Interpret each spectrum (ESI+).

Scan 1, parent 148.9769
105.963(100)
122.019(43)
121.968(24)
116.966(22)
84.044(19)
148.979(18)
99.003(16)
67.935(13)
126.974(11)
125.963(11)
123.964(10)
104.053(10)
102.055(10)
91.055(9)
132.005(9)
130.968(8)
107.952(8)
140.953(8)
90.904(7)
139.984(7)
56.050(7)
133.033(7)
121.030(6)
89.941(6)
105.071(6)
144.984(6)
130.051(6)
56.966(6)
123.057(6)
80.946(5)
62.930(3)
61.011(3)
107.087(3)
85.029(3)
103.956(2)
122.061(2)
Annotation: Likely inorganic or metal-containing ion. Confidence 0.80. RT 1.4 min.

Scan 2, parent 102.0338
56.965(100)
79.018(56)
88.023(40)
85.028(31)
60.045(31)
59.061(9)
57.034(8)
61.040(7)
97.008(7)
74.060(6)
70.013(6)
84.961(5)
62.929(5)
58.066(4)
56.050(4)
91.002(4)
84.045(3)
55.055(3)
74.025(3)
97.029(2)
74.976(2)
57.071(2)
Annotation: Unknown. RT 1.5 min.

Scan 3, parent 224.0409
134.027(100) C4H8NO2S+ (loss of C3H6OS)
88.022(40) C3H6NS+
61.011(27) C2H5S+
130.032(11) C5H8NOS+ (loss of C2H6O2S)
176.038(8) C6H10NO3S+ (loss of CH4S)
135.031(6)
155.975(5)
200.973(3)
136.023(3)
177.956(3)
158.027(3)
Annotation: Ion C7H14NO3S2+, likely [M+H]+ of C7H13NO3S2; structure open. Class: Carboxylic acids and derivatives. Confidence 0.85. RT 1.7 min.
Ranked candidates for C7H13NO3S2 [M+H]+: 2-acetamido-3-(methylsulfanylmethylsulfanyl)propanoic acid, CSCSCC(NC(C)=O)C(=O)O (45%) | other (55%)

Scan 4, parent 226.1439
109.101(100) C8H13+
76.040(44) C2H6NO2+
123.117(35) C9H15+
166.052(24)
180.141(21)
226.147(17)
163.942(15)
69.071(14) C5H9+
81.071(14) C6H9+
110.106(13)
180.068(12)
107.087(11)
151.114(11)
67.055(10) C5H7+
181.953(9)
95.086(5) C7H11+
158.083(4)
170.083(4)
124.077(4)
138.057(4)
113.965(4)
208.062(3)
105.936(3)
95.050(3)
83.050(3)
135.118(3)
128.952(3)
168.068(3)
55.055(3)
93.071(3)
84.982(2)
84.977(2)
67.052(2)
86.097(2)
Annotation: Tentative composition C12H20NO3+. The call may need more than this one scan. Confidence 0.78. RT 1.8 min.

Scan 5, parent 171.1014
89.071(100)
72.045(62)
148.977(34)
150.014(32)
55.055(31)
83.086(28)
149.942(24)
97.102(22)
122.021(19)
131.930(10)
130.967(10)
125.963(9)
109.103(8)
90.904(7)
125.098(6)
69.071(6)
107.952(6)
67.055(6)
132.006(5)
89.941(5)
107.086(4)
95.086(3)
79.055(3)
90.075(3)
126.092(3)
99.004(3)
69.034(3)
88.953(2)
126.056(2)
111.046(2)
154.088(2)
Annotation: The ion is C9H15O3+. Another ion of the same compound would help confirm this. Some main peaks are unassigned, so the spectrum may be mixed. RT 2.1 min.

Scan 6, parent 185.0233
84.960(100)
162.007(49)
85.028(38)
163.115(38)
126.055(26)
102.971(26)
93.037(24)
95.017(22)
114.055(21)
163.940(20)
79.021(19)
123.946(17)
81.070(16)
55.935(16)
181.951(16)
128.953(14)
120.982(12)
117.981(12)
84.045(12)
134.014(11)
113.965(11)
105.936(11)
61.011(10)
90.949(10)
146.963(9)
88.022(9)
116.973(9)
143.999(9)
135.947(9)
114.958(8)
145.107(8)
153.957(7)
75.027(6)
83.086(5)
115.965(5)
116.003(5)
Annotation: Unknown. RT 2.2 min.

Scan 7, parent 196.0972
181.073(100) C9H11NO3+•
196.097(69) precursor
149.047(50) C8H7NO2+•
167.058(30) C8H9NO3+•
182.077(13)
113.964(7)
166.086(7) C9H12NO2+ (loss of CH2O)
172.953(7)
121.052(7)
150.051(6)
93.057(5)
131.976(4)
95.087(3)
136.077(3)
149.963(3)
168.063(3)
181.051(3)
Annotation: Ion C10H14NO3+, likely [M+H]+ of C10H13NO3; structure open. Confidence 0.82. RT 2.2 min.

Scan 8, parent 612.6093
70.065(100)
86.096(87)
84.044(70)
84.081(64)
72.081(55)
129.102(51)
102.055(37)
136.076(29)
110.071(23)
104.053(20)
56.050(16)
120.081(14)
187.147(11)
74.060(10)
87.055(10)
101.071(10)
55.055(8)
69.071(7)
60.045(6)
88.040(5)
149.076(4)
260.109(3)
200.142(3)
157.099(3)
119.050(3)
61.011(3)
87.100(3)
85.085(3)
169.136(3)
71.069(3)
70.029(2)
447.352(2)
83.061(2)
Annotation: Low-mass fragments fit 136.076 C8H10NO+, 129.102 C6H13N2O+, 120.081 C8H10N+, 102.055 C4H8NO2+, 101.071 C4H9N2O+, 87.055 C3H7N2O+, 86.096 C5H12N+, 84.081 C5H10N+, 84.044 C4H6NO+, 74.060 C3H8NO+, 72.081 C4H10N+, 70.065 C4H8N+, 69.071 C5H9+, 56.050 C3H6N+, 55.055 C4H7+. Ranked ion formulas (unconfirmed): C42H78NO+ 0.39. RT 2.6 min.

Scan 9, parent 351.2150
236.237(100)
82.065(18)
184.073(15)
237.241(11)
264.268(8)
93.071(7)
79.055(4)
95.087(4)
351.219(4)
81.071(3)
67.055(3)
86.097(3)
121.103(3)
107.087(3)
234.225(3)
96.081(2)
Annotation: Tentative composition C20H31O5+. This scan alone may not settle the call. Some main peaks are unassigned, so the spectrum may be mixed. RT 2.8 min.

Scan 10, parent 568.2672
88.039(100) C3H6NO2+
184.077(46) C12H10NO+
106.050(43) C3H8NO3+
91.054(42) C7H7+
98.984(41) H4O4P+
131.086(37) C10H11+
105.071(34)
93.071(30)
383.266(27)
81.071(26) C6H9+
143.087(26)
157.103(25)
117.071(25)
104.108(24) C5H14NO+
309.226(23) C15H33O6+
119.087(23)
145.103(23)
129.056(22)
169.103(22)
79.055(22) C6H7+
95.086(21) C7H11+
129.072(21)
67.055(21) C5H7+
171.118(18)
173.023(13)
291.213(13)
447.355(11)
384.264(11)
60.045(10) C2H6NO+
155.012(10)
185.135(10)
183.119(9)
57.034(9) C3H5O+
197.135(9)
211.151(9)
155.088(9)
Annotation: Tentative composition C28H43NO9P+. Confidence 0.69. RT 2.9 min.

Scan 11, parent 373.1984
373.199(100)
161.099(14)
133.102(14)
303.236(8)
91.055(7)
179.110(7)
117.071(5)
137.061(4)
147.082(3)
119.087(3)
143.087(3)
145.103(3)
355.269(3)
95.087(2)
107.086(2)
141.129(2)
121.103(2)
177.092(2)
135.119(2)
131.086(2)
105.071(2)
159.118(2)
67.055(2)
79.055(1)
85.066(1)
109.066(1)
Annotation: The ion is C20H30NaO5+. Another ion of the same compound would help confirm this. RT 2.9 min.

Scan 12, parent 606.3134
104.107(100) C5H14NO+
86.097(25) C5H12N+
547.247(23)
146.984(11) C4H4O4P+
423.260(10)
548.261(8)
105.111(4)
425.272(3)
254.249(2)
513.925(2)
549.264(2)
Annotation: Tentatively the lipid LPC 22:6;O (C30H50NO8P, [M+Na]+). Confidence 0.57. RT 2.9 min.

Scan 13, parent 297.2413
267.113(100)
95.086(52) C7H11+
81.070(37) C6H9+
279.232(34) C18H31O2+ (loss of H2O)
69.070(33) C5H9+
67.055(28) C5H7+
109.102(26)
93.071(22) C7H9+
121.103(22)
133.103(19)
107.087(18) C8H11+
113.097(11) C7H13O+
85.102(11) C6H13+
97.102(10) C7H13+
135.118(10)
232.930(9)
129.071(9)
57.071(8) C4H9+
252.091(8)
123.118(8)
131.087(8)
83.086(8) C6H11+
149.134(8)
91.055(7) C7H7+
85.065(7) C5H9O+
55.055(7) C4H7+
111.118(7)
218.059(7)
99.081(6) C6H11O+
280.237(6)
261.225(6)
79.055(5) C6H7+
272.896(5)
197.135(5)
86.097(5)
254.110(5)
Annotation: Tentative composition C18H33O3+. Confidence 0.84. RT 2.9 min.

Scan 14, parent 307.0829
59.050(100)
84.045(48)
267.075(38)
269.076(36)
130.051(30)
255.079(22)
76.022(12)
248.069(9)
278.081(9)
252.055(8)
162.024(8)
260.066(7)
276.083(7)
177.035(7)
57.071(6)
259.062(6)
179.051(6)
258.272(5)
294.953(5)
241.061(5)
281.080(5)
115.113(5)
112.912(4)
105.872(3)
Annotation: Low-mass fragments fit 130.051 C5H8NO3+, 84.045 C4H6NO+, 59.050 C3H7O+, 57.071 C4H9+. RT 3.0 min.

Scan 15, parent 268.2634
268.263(100) precursor
254.104(23)
69.070(20) C5H9+
83.086(20) C6H11+
238.253(18) C16H32N+ (loss of CH2O)
239.082(16)
81.071(15) C6H9+
95.086(15) C7H11+
67.055(13) C5H7+
250.257(12)
56.050(11) C3H6N+
97.102(10)
57.071(10) C4H9+
93.071(9) C7H9+
109.102(9)
60.045(9) C2H6NO+
55.055(8) C4H7+
71.086(6) C5H11+
107.086(5) C8H11+
111.118(4) C8H15+
79.055(4) C6H7+
121.102(4)
149.134(3)
224.109(3)
239.260(3)
168.171(3)
152.134(3)
123.118(2)
159.976(2)
105.071(2)
222.943(2)
119.087(2)
93.960(2)
194.031(2)
67.052(2)
112.981(2)
Annotation: The ion is C17H34NO+. Confidence 0.99. RT 3.1 min.

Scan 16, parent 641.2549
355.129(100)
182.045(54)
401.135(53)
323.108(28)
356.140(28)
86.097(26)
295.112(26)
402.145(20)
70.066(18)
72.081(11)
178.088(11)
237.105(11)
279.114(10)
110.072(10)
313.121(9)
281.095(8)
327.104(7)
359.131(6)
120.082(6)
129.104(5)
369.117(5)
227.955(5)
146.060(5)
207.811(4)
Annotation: Low-mass fragments fit 86.097 C5H12N+, 72.081 C4H10N+, 70.066 C4H8N+. RT 3.1 min.

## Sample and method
Organism: Mus musculus
Instrument: Q-Exactive
Preparation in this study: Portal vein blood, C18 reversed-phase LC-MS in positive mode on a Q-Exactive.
Run details: genotype: LDLR knockout; latitude and longitude as deposited: 32.84 N, 117.26 W; medium: high-fat diet; time: 6 weeks; treatment: air (control); material: portal vein blood; method: C18 reversed-phase, positive mode, Q-Exactive
Study: Mouse Blood Metabolites
